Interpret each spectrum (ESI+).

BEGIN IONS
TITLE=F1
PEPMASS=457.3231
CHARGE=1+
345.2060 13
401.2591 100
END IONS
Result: Mass differences fit C4H8 to 401.2591. Candidate ion formulas, none certain: C30H46ClO+ 0.18. Eluted at 18.5 min.

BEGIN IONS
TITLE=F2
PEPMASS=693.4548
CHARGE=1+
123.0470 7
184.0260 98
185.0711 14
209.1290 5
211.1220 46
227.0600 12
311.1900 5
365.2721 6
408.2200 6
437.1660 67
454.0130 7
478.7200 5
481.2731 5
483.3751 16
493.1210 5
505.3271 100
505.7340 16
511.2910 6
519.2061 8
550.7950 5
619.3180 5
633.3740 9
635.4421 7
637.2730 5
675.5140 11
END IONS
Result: Ion formula C37H66NaO10+; adduct and structure open. Another ion of the same compound would help confirm this. Eluted at 18.4 min.

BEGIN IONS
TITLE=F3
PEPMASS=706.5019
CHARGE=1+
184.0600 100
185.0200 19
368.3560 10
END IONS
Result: Candidate ion formulas, none certain: C37H73NO9P+ 0.61. The first would be C37H72NO9P as [M+H]+. If C37H73NO9P+: main product ions: 185.0200 C4H10O6P+, 184.0600 C8H10NO4+. Eluted at 18.4 min.

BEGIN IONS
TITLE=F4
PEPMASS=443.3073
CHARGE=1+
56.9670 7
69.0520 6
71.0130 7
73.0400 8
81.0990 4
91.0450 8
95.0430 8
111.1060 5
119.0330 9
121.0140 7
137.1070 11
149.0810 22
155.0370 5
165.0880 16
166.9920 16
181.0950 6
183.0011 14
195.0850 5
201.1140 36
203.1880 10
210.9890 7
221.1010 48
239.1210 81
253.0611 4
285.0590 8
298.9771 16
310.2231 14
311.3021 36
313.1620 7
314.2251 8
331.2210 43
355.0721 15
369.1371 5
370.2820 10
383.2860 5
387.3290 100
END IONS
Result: Not annotated. Eluted at 18.5 min.

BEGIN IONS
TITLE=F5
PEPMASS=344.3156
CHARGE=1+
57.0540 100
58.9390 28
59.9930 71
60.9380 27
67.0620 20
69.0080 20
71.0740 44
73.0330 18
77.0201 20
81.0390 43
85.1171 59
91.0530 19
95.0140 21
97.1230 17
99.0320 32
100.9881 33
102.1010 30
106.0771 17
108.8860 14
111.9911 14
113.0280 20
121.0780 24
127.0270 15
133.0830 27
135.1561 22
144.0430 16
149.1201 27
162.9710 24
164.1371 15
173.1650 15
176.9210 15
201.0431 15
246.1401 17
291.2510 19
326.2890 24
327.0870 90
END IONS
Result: Ion formula probably C20H42NO3+. Eluted at 18.4 min.

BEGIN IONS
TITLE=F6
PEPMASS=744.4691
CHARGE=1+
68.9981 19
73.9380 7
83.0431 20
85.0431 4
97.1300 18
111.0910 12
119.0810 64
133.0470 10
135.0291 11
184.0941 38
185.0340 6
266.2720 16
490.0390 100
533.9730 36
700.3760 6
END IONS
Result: Unassigned. Eluted at 18.5 min.

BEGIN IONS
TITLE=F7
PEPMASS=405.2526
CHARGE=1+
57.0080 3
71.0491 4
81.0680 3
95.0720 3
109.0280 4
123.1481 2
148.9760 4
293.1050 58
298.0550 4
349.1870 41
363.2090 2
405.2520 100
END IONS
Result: No confident match or formula. Eluted at 18.4 min.

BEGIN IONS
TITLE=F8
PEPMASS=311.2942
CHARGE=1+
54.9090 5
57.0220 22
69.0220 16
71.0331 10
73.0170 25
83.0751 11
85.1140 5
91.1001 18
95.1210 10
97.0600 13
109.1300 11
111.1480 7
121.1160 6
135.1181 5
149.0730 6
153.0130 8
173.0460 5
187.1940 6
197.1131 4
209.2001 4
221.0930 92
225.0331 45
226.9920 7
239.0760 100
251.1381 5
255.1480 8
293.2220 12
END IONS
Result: Ion formula probably C20H39O2+. Much of the strong signal is not assigned to this ion. Eluted at 18.3 min.

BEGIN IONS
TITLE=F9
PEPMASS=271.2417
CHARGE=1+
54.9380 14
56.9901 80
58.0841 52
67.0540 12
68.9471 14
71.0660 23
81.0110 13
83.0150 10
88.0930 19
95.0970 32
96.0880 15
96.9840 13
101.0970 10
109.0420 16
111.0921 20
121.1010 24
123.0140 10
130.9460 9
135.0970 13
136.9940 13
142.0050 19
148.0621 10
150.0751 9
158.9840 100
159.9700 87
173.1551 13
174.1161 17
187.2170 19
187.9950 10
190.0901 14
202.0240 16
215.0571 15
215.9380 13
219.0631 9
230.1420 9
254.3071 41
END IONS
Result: Unknown. Eluted at 18.4 min.

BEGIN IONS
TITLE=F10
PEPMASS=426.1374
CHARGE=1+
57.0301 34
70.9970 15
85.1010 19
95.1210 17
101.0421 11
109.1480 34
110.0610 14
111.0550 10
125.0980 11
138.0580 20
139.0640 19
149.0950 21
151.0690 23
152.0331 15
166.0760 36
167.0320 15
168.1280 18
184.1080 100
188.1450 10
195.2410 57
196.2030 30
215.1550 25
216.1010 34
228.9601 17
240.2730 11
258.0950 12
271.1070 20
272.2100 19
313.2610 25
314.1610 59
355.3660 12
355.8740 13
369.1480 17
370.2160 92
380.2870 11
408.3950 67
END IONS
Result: No confident match or formula. Eluted at 18.5 min.

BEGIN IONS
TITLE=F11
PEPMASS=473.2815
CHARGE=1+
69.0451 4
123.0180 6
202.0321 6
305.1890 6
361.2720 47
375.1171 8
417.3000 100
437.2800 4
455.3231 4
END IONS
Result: Candidate ion formulas, none certain: C28H42O4P+ 0.27. Eluted at 18.4 min.

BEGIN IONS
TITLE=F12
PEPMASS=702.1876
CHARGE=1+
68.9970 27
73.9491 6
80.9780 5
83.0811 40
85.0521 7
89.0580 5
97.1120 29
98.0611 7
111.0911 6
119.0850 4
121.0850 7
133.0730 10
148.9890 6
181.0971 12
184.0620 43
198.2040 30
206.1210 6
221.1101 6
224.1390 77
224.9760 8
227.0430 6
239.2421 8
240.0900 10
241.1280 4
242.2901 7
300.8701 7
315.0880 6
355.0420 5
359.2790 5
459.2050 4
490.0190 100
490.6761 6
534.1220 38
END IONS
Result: Unassigned. Eluted at 18.5 min.

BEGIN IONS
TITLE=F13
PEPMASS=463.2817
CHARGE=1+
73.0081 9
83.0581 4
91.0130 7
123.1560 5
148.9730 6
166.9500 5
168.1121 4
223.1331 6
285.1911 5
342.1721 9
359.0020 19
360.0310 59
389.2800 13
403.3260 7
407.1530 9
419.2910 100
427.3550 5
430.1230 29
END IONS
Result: Mass differences fit CO2 to 419.2910, C2H2O3 to 389.2800. Eluted at 18.4 min.

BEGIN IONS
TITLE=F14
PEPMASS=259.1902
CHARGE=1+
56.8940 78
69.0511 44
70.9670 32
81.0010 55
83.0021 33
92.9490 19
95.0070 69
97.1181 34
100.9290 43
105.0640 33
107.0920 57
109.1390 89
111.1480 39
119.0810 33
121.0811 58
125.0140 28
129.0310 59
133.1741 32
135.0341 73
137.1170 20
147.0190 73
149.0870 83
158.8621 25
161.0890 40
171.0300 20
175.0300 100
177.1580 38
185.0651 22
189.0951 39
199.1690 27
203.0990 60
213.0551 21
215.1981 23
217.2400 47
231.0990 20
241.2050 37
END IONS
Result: Mass differences fit C2H4O2 to 199.1690. Eluted at 18.5 min.

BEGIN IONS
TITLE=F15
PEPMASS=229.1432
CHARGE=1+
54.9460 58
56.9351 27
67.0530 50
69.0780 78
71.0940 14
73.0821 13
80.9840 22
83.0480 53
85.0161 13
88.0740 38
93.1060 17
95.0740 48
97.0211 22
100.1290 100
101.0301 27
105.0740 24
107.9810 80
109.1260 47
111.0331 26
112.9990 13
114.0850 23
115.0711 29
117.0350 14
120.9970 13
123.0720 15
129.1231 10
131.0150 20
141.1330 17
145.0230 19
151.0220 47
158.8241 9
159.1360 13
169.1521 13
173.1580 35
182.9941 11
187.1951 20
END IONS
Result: Ion formula probably C12H21O4+. Eluted at 18.4 min.

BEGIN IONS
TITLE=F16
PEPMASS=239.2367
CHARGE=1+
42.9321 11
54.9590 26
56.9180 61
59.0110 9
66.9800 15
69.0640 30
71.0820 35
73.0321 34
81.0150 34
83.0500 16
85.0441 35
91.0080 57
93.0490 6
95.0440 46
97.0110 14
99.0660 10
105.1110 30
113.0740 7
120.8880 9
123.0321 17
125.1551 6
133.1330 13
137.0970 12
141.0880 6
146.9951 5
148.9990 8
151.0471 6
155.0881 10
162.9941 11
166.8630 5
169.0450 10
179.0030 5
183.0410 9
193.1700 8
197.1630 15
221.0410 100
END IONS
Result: Ion formula C16H31O+; adduct and structure open. This scan alone may not settle the call. Much of the strong signal is not assigned to this ion. Eluted at 18.3 min.

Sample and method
Sample origin: Homo sapiens
Instrument: Orbitrap Eclipse
Sample: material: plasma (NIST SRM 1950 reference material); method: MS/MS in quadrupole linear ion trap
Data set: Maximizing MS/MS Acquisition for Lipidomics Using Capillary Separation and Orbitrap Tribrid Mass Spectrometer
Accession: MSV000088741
